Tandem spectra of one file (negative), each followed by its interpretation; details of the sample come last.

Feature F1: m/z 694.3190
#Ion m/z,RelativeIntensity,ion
78.958,96,O3P-
152.995,100,
157.949,17,
192.987,29,
219.065,68,
219.092,71,
267.232,34,C17H31O2-
315.213,18,
540.273,36,
558.278,80,
561.054,18,
Which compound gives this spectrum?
Best ion formula, uncertain: C29H54NNaO14P-. Another ion of the same compound would help confirm this. Estimated probability 0.74. Observed at 8.9 min. CE 40.

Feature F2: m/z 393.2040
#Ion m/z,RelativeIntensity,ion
78.958,11,O3P-
86.943,9,
87.991,9,
91.999,11,
225.185,100,C14H25O2-
352.981,14,
372.991,16,
393.204,29,C18H34O7P- precursor
What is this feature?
Likely formula C18H35O7P ([M-H]-, ion C18H34O7P-). This scan alone may not settle the call. Estimated probability 0.76. Observed at 8.9 min. CE 40.
Candidates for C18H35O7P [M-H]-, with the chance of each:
- 0.08 CCCCC=CCCCCCCCC(=O)OCC(O)COP(=O)(O)OC (in silico)
- 0.05 CCCCC=CCCCCCCCC(=O)OC(CO)COP(=O)(O)OC (in silico)
- 0.87 not listed

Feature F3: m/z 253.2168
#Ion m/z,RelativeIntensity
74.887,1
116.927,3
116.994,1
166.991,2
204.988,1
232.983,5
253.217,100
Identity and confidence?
Best ion formula, uncertain: C16H29O2-. This scan alone may not settle the call. Observed at 8.9 min. CE 40.

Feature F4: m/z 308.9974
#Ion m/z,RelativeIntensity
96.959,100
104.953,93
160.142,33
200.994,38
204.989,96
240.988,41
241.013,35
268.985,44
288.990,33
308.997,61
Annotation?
Best ion formula, uncertain: C12H3F6O3-. Observed at 8.9 min. CE 40.

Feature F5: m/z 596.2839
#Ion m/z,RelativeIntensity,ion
78.958,50,O3P-
152.995,100,C3H6O5P-
183.078,14,C6H16O4P-
186.825,13,
202.794,13,
227.199,18,C14H27O2-
267.233,41,C17H31O2-
520.266,30,C24H43NO9P- (C2H4O3 lost)
Best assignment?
Best ion formula, uncertain: C26H47NO12P-. Estimated probability 0.69. Observed at 8.9 min. CE 40.

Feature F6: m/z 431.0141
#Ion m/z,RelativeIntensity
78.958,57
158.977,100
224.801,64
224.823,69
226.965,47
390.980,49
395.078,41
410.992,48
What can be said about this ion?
Reads as inorganic or metal-containing ion. Estimated probability 0.65. The spectrum may be mixed. Observed at 8.9 min. CE 40.

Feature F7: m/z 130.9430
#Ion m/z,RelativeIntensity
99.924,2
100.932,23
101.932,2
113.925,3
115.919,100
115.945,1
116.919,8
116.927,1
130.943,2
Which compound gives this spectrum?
Reads as inorganic or metal-containing ion. Estimated probability 0.80. Observed at 8.9 min. CE 40.

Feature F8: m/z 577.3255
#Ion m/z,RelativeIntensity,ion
78.958,32,O3P-
96.968,9,H2O4P-
122.984,6,C2H4O4P-
146.960,8,C2N2O4P-
152.995,84,
174.955,12,C3N2O5P-
180.083,7,
253.216,6,C16H29O2-
267.233,100,C17H31O2-
349.164,7,
489.077,7,
577.327,65,C27H50N2O9P- precursor
Best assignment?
Best ion formula, uncertain: C27H50N2O9P-. Estimated probability 0.81. Observed at 8.9 min. CE 40.

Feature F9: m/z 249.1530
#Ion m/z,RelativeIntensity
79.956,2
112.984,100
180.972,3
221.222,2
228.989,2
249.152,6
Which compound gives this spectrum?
Ion formula C12H25O3S-; adduct and structure open. Much of the strong signal is not assigned to this ion. The spectrum may be mixed. Observed at 8.9 min. CE 40.

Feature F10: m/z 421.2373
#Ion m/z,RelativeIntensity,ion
56.032,5,
78.958,35,O3P-
80.964,68,
124.960,5,
152.995,52,C3H6O5P-
253.217,100,C16H29O2-
253.244,7,
421.232,57,C20H38O7P- precursor
Which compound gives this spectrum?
A weak lead: LPA 17:1, C20H39O7P, [M-H]-. Estimated probability 0.56. Observed at 8.9 min. CE 40.

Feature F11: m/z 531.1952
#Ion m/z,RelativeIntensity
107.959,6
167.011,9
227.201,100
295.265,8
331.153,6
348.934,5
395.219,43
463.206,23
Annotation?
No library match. Ranked ion formulas (unconfirmed): C24H36O11P- (86% of fragment height); C24H37O9P2- (86% of fragment height). Observed at 8.9 min. CE 40.

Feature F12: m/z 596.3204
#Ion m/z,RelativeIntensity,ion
67.968,7,
68.982,6,
78.958,40,O3P-
152.994,63,C3H6O5P-
196.037,7,C5H11NO5P-
219.045,25,
219.071,36,
227.203,9,
267.233,100,C17H31O2-
320.956,6,
464.283,20,
520.266,16,C24H43NO9P- (C3H8O2 lost)
596.323,45,C27H51NO11P- precursor
Which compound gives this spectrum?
Best ion formula, uncertain: C27H51NO11P-. Estimated probability 0.81. Observed at 8.9 min. CE 40.

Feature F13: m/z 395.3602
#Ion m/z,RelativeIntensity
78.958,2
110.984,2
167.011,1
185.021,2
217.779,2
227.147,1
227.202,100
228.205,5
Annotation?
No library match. Ranked ion formulas (unconfirmed): C24H47N2O2- (49% of fragment height). The spectrum may be mixed. Observed at 8.9 min. CE 40.

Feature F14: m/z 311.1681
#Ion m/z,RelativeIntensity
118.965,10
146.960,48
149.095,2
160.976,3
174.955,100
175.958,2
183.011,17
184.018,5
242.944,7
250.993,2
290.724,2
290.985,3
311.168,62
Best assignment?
Ion formula C17H27O3S-; adduct and structure open. This scan alone may not settle the call. Much of the strong signal is not assigned to this ion. The spectrum may be mixed. Observed at 8.9 min. CE 40.

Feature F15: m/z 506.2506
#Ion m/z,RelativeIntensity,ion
78.958,58,O3P-
96.968,6,H2O4P-
140.010,8,C2H7NO4P-
152.995,100,C3H6O5P-
153.999,8,
196.037,10,C5H11NO5P-
214.047,4,C5H13NO6P-
241.217,24,C15H29O2-
253.217,85,C16H29O2-
254.220,52,
267.233,96,C17H31O2-
268.236,50,
275.330,3,
331.124,4,
438.261,17,
What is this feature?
Best ion formula, uncertain: C23H41NO9P-. Another ion of the same compound would help confirm this. Estimated probability 0.66. The spectrum may be mixed. Observed at 8.9 min. CE 40.

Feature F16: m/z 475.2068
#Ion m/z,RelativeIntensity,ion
78.958,49,O3P-
96.968,10,H2O4P-
107.947,7,
152.995,100,
217.952,83,
239.202,10,C15H27O2-
279.235,10,
407.221,43,
Annotation?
A weak lead: LPA 16:1, C19H37O7P, [M-H+HCOONa]-. Another ion of the same compound would help confirm this. Estimated probability 0.66. Observed at 8.9 min. CE 40.

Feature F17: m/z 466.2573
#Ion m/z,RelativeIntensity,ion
78.958,23,O3P-
152.995,21,C3H6O5P-
217.795,100,
217.822,24,
224.978,8,C5H6O8P-
227.201,84,C14H27O2-
267.233,39,C17H31O2-
268.237,38,
269.239,70,
443.849,10,
466.257,61,C21H41NO8P- precursor
Identity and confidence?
Best ion formula, uncertain: C21H41NO8P-. Class: Glycerophospholipids. Estimated probability 0.64. Observed at 8.9 min. CE 40.

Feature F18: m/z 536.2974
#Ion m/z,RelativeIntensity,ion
78.958,43,O3P-
112.984,4,
140.010,4,
152.995,100,C3H6O5P-
208.146,3,
219.070,12,
219.097,15,
227.201,21,C14H27O2-
267.233,33,C17H31O2-
268.059,6,
407.225,4,
424.247,15,C19H39NO7P-
536.292,30,C25H47NO9P- precursor
Best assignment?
Likely the lipid LPS 19:1 (C25H48NO9P, [M-H]-). Estimated probability 0.86. The spectrum may be mixed. Observed at 8.9 min. CE 40.

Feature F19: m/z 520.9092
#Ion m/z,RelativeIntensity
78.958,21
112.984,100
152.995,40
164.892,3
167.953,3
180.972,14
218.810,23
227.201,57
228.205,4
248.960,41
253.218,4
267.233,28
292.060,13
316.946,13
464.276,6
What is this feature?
Reads as inorganic or metal-containing ion. Estimated probability 0.80. Observed at 8.9 min. CE 40.

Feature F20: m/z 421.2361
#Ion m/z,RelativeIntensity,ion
78.958,32,O3P-
80.964,22,
148.956,11,
152.995,55,C3H6O5P-
167.010,5,C4H8O5P-
218.792,19,
218.829,10,
218.860,5,
219.042,13,
219.064,21,
219.083,9,
241.226,6,
253.217,100,C16H29O2-
421.235,46,C20H38O7P- precursor
Identity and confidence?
A weak lead: LPA 17:1, C20H39O7P, [M-H]-. Estimated probability 0.54. Observed at 8.9 min. CE 40.

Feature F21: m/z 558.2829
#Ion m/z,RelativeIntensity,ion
66.931,13,
67.903,12,
78.958,95,O3P-
152.994,100,
162.141,14,
217.868,38,
217.904,21,
224.798,17,
224.820,20,
253.217,53,C16H29O2-
290.043,13,
558.281,56,C25H46NNaO9P- precursor
Best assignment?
Likely the lipid LPS 19:1 (C25H48NO9P, [M+Na-2H]-). Another ion of the same compound would help confirm this. Estimated probability 0.81. Observed at 8.9 min. CE 40.

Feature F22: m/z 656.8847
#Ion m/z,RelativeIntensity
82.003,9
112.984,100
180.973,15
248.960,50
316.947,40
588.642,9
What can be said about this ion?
Reads as inorganic or metal-containing ion. Estimated probability 0.80. Observed at 8.9 min. CE 40.

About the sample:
Species: Edwardsiella tarda
Mass spectrometer: Agilent 6470A
Treatment: exogenous L-arginine
Strain: ATCC 15947
Material: Bacterial cells
Time: 5 h
Medium: M9 minimal medium
Sample: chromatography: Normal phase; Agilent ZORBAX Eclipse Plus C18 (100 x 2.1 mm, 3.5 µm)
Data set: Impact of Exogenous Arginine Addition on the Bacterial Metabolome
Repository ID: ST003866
